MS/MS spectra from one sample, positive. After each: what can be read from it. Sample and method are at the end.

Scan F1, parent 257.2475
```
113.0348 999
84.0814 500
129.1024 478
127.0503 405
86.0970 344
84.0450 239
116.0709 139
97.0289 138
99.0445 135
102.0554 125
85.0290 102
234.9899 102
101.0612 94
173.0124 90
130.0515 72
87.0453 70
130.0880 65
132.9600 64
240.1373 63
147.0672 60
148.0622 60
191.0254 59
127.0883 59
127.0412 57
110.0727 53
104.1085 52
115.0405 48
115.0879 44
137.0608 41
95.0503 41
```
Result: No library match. Formula: undetermined. RT 31 s.

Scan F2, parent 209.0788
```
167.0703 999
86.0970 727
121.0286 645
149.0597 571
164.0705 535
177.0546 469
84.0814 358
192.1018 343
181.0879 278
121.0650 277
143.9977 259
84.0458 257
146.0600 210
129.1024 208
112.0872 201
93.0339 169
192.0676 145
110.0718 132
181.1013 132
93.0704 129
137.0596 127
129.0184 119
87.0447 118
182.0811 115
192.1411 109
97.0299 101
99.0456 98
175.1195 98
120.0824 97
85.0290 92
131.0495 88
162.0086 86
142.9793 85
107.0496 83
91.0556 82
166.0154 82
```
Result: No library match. Formula: undetermined. By mass alone: 129.1024 C6H13N2O+, 112.0872 C5H10N3+, 93.0704 C7H9+, 87.0447 C4H7O2+, 85.0290 C4H5O2+. RT 32 s.

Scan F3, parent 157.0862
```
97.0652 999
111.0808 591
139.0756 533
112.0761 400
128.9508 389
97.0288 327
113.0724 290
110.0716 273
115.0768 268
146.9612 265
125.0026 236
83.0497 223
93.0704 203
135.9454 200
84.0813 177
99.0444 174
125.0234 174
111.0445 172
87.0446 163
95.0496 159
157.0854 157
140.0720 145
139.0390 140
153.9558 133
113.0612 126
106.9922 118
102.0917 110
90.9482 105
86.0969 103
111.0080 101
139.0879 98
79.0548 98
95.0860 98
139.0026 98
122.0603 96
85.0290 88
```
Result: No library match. Formula: undetermined. Losses from the precursor: H2O to 139.0756, C2H2O to 115.0768, CH2O2 to 111.0808, C2H4O2 to 97.0652. By mass alone: 112.0761 C6H10NO+, 111.0808 C7H11O+, 111.0445 C6H7O2+, 110.0716 C5H8N3+, 99.0444 C5H7O2+, 97.0652 C6H9O+, 97.0288 C5H5O2+, 95.0860 C7H11+, 95.0496 C6H7O+, 93.0704 C7H9+, 87.0446 C4H7O2+, 85.0290 C4H5O2+, 84.0813 C5H10N+, 83.0497 C5H7O+, 79.0548 C6H7+. RT 32 s.

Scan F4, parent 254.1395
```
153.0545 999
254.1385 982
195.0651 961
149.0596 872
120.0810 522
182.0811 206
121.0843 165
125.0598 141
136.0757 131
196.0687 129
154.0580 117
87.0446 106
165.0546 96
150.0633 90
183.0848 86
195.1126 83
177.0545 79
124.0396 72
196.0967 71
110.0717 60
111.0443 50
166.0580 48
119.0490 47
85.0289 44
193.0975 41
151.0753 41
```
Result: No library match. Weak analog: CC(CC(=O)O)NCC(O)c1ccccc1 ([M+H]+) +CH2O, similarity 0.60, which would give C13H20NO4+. Ranked ion formulas (unconfirmed): C13H20NO4+ (74% of fragment height). If right, neutral C13H19NO4, [M+H]+. If C13H20NO4+: assigned ions: 196.0967 C10H14NO3+, 195.0651 C10H11O4+, 182.0811 C9H12NO3+, 177.0545 C10H9O3+, 165.0546 C9H9O3+, 153.0545 C8H9O3+, 151.0753 C9H11O2+, 149.0596 C9H9O2+, 136.0757 C8H10NO+, 125.0598 C7H9O2+, 124.0396 C6H6NO2+, 120.0810 C8H10N+, 119.0490 C8H7O+, 111.0443 C6H7O2+, 87.0446 C4H7O2+, 85.0289 C4H5O2+. Losses from the precursor: C3H9N to 195.0651. RT 33 s.

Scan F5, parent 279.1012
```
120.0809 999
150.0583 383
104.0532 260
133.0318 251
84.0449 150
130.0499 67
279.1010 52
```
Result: Tentatively gamma-Glutamylmethionine, CSCCC(NC(=O)CCC(N)C(=O)O)C(=O)O (C10H18N2O5S, [M+H]+). Class: Carboxylic acids and derivatives. RT 33 s.
Possible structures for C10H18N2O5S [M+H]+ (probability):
gamma-Glutamylmethionine, CSCCC(NC(=O)CCC(N)C(=O)O)C(=O)O: 53%
other: 47%
Assigned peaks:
279.1010: C10H19N2O5S+ (precursor)
150.0583: C5H12NO2S+
133.0318: C5H9O2S+
130.0499: C5H8NO3+
120.0809: C8H10N+
104.0532: C4H10NS+
84.0449: C4H6NO+

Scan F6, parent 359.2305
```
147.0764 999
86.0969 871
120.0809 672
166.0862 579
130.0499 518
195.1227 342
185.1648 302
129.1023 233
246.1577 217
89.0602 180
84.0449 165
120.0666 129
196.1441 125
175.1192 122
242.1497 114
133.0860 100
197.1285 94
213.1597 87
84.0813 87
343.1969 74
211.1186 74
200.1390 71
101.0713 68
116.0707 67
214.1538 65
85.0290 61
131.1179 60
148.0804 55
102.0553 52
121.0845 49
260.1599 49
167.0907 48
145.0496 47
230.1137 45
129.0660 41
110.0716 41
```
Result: Ion C16H31N4O5+, likely [M+H]+ of C16H30N4O5; structure open. A better scan would help confirm this. RT 34 s.
Assigned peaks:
343.1969: C15H27N4O5+ loss of CH4
260.1599: C11H22N3O4+ loss of C5H9NO
242.1497: C11H20N3O3+
230.1137: C9H16N3O4+
213.1597: C11H21N2O2+
211.1186: C9H15N4O2+
200.1390: C9H18N3O2+
196.1441: C10H18N3O+
195.1227: C8H19O5+
185.1648: C10H21N2O+
175.1192: C6H15N4O2+
166.0862: C9H12NO2+
147.0764: C5H11N2O3+
145.0496: C6H9O4+
133.0860: C6H13O3+
131.1179: C6H15N2O+
130.0499: C5H8NO3+
129.1023: C6H13N2O+
129.0660: C5H9N2O2+
120.0809: C8H10N+
120.0666: C4H10NO3+
116.0707: C5H10NO2+
110.0716: C5H8N3+
102.0553: C4H8NO2+
101.0713: C4H9N2O+
89.0602: C4H9O2+
86.0969: C5H12N+
85.0290: C4H5O2+
84.0813: C5H10N+
84.0449: C4H6NO+

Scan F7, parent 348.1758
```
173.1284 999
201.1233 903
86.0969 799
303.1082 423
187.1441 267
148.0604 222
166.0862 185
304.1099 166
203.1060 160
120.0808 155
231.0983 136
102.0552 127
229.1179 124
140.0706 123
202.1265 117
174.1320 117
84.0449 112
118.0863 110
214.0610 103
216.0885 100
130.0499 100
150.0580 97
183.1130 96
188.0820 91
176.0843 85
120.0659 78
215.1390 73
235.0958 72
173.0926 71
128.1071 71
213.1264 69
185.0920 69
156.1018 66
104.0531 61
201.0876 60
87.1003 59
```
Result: Ion C14H26N3O7+, likely [M+H]+ of C14H25N3O7; structure open. Class: Polypeptides. RT 35 s.
Possible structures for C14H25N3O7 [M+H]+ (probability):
Leu-Ser-Glu, CC(C)CC(N)C(=O)NC(CO)C(=O)NC(CCC(=O)O)C(=O)O: 17%
other: 83%
Assigned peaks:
231.0983: C9H15N2O5+
229.1179: C10H17N2O4+
215.1390: C10H19N2O3+
201.1233: C9H17N2O3+
201.0876: C8H13N2O4+
188.0820: C10H10N3O+
187.1441: C9H19N2O2+
185.0920: C8H13N2O3+
183.1130: C9H15N2O2+
173.1284: C8H17N2O2+
173.0926: C7H13N2O3+
166.0862: C9H12NO2+
156.1018: C8H14NO2+
148.0604: C5H10NO4+
140.0706: C7H10NO2+
130.0499: C5H8NO3+
128.1071: C7H14NO+
120.0808: C8H10N+
120.0659: C4H10NO3+
118.0863: C5H12NO2+
102.0552: C4H8NO2+
86.0969: C5H12N+
84.0449: C4H6NO+

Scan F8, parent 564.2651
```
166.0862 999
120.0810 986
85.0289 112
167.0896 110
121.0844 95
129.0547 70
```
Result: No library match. Formula: undetermined. By mass alone: 129.0547 C6H9O3+, 120.0810 C8H10N+, 85.0289 C4H5O2+. RT 36 s.

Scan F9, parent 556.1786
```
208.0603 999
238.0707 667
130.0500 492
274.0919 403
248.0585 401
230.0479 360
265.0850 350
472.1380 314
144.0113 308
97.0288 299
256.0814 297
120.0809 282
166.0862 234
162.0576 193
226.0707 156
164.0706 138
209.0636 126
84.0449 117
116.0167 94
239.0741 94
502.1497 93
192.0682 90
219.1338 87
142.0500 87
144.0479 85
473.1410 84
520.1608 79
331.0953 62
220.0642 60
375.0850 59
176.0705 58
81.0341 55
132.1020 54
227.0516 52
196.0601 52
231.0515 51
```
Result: Tentative composition C20H34N3O13S+. RT 36 s.
Possible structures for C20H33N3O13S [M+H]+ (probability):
N-Fructosyl S-(2-carboxypropyl)glutathione, CC(CSCC(NC(=O)CCC(NCC1(O)OCC(O)C(O)C1O)C(=O)O)C(=O)NCC(=O)O)C(=O)O: 15%
CC(CSCC(NC(=O)CCC(NC1(CO)OC(CO)C(O)C1O)C(=O)O)C(=O)NCC(=O)O)C(=O)O: 3%
other: 82%
Assigned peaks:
520.1608: C20H30N3O11S+ loss of 2 H2O
502.1497: C20H28N3O10S+ loss of 3 H2O
472.1380: C19H26N3O9S+ loss of CH8O4
375.0850: C14H19N2O8S+
331.0953: C13H19N2O6S+
274.0919: C11H16NO7+
265.0850: C9H17N2O5S+
256.0814: C11H14NO6+
248.0585: C9H14NO5S+
238.0707: C11H12NO5+
230.0479: C9H12NO4S+
227.0516: C5H11N2O8+
226.0707: C10H12NO5+
220.0642: C8H14NO4S+
219.1338: C9H19N2O4+
208.0603: C10H10NO4+
196.0601: C9H10NO4+
176.0705: C10H10NO2+
166.0862: C9H12NO2+
164.0706: C9H10NO2+
162.0576: C6H12NO2S+
144.0479: C6H10NOS+
144.0113: C5H6NO2S+
142.0500: C6H8NO3+
132.1020: C6H14NO2+
130.0500: C5H8NO3+
120.0809: C8H10N+
116.0167: C4H6NOS+
97.0288: C5H5O2+
84.0449: C4H6NO+
81.0341: C5H5O+

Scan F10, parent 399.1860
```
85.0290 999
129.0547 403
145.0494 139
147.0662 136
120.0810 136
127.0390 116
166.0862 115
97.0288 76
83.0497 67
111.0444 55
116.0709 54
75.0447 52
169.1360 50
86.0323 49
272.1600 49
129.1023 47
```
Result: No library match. Formula: undetermined. By mass alone: 129.0547 C6H9O3+, 127.0390 C6H7O3+, 120.0810 C8H10N+, 116.0709 C5H10NO2+, 111.0444 C6H7O2+, 97.0288 C5H5O2+, 85.0290 C4H5O2+, 83.0497 C5H7O+, 75.0447 C3H7O2+. RT 36 s.

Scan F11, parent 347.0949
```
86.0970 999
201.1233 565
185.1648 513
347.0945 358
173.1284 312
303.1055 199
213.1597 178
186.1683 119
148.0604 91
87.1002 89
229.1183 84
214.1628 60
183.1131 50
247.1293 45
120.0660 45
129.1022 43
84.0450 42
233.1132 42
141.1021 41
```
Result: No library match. Formula: undetermined. Losses from the precursor: CO2 to 303.1055. By mass alone: 86.0970 C5H12N+. RT 37 s.

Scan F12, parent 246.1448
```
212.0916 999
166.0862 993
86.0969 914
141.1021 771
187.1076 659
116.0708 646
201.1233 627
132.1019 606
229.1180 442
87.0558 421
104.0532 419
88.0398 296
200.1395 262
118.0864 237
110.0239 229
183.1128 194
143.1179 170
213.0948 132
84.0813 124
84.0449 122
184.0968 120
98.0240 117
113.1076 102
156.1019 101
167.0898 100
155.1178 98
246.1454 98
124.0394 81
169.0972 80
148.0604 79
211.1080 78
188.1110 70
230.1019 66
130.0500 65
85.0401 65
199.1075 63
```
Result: Ion C10H20N3O4+, likely [M+H]+ of C10H19N3O4; structure open. Class: Carboxylic acids and derivatives. RT 38 s.
Possible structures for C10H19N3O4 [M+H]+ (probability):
Asparaginyl-Isoleucine, CCC(C)C(NC(=O)C(N)CC(N)=O)C(=O)O: 18%
Asn-Leu, CC(C)CC(NC(=O)C(N)CC(N)=O)C(=O)O: 4%
other: 78%
Assigned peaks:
246.1454: C10H20N3O4+ (precursor)
229.1180: C10H17N2O4+ loss of NH3
211.1080: C10H15N2O3+ loss of H2O + NH3
201.1233: C9H17N2O3+ loss of CH3NO
200.1395: C9H18N3O2+ loss of CH2O2
199.1075: C9H15N2O3+ loss of CH5NO
187.1076: C8H15N2O3+ loss of C2H5NO
184.0968: C9H14NO3+ loss of CH6N2O
183.1128: C9H15N2O2+ loss of CH5NO2
169.0972: C8H13N2O2+ loss of C2H7NO2
166.0862: C9H12NO2+ loss of CH8N2O2
156.1019: C8H14NO2+ loss of C2H6N2O2
155.1178: C8H15N2O+ loss of C2H5NO3
148.0604: C5H10NO4+ loss of C5H10N2
143.1179: C7H15N2O+
141.1021: C7H13N2O+
132.1019: C6H14NO2+
130.0500: C5H8NO3+
124.0394: C6H6NO2+
118.0864: C5H12NO2+
116.0708: C5H10NO2+
113.1076: C6H13N2+
110.0239: C5H4NO2+
98.0240: C4H4NO2+
88.0398: C3H6NO2+
87.0558: C3H7N2O+
86.0969: C5H12N+
85.0401: C3H5N2O+
84.0813: C5H10N+
84.0449: C4H6NO+

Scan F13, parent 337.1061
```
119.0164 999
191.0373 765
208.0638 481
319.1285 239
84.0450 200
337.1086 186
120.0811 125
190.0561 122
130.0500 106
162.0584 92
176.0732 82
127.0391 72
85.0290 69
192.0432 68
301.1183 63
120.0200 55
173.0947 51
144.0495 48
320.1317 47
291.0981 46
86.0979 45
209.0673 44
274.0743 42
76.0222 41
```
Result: Likely Glutamyl-S-(C4H7O2)-Cysteine, CC(CSCC(NC(=O)CCC(N)C(=O)O)C(=O)O)C(=O)O or a close isomer (C12H20N2O7S, [M+H]+). Class: Carboxylic acids and derivatives. RT 38 s.
Possible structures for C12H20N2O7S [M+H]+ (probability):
Glutamyl-S-(C4H7O2)-Cysteine, CC(CSCC(NC(=O)CCC(N)C(=O)O)C(=O)O)C(=O)O: 28%
other: 72%
Assigned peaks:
337.1086: C12H21N2O7S+ (precursor)
274.0743: C11H16NO5S+ loss of CH5NO2
208.0638: C7H14NO4S+
191.0373: C7H11O4S+
190.0561: C10H10N2S+•
176.0732: C7H14NO2S+
162.0584: C6H12NO2S+
130.0500: C5H8NO3+
127.0391: C6H7O3+
120.0811: C8H10N+
119.0164: C4H7O2S+
85.0290: C4H5O2+
84.0450: C4H6NO+
76.0222: C2H6NS+

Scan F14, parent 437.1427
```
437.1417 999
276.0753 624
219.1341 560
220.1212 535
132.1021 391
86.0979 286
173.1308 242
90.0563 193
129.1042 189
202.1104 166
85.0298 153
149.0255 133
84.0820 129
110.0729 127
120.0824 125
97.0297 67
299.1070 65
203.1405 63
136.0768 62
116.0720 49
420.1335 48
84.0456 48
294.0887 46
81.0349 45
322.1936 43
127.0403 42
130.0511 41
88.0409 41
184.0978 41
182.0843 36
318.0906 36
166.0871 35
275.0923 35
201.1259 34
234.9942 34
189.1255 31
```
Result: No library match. Formula: undetermined. By mass alone: 166.0871 C9H12NO2+, 132.1021 C6H14NO2+. RT 39 s.

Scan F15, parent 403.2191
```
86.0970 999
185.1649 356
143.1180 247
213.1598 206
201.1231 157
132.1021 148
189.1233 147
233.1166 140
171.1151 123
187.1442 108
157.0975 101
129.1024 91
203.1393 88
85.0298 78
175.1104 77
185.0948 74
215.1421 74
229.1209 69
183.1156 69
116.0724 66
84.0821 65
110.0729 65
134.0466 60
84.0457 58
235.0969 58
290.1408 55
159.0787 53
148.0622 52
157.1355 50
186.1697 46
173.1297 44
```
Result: Ion C17H31N4O7+, likely [M+H]+ of C17H30N4O7; structure open. RT 39 s.
Assigned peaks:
233.1166: C14H17O3+
213.1598: C11H21N2O2+
203.1393: C9H19N2O3+
201.1231: C9H17N2O3+
189.1233: C8H17N2O3+
187.1442: C9H19N2O2+
185.1649: C10H21N2O+
157.0975: C7H13N2O2+
143.1180: C7H15N2O+
132.1021: C6H14NO2+
129.1024: C6H13N2O+
86.0970: C5H12N+

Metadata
Listed for the study as a whole: Homo sapiens, environmental samples
Acquired on: Orbitrap (Q-Exactive)
Study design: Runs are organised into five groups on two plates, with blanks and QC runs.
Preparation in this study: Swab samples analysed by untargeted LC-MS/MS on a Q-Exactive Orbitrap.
This injection: material: swab
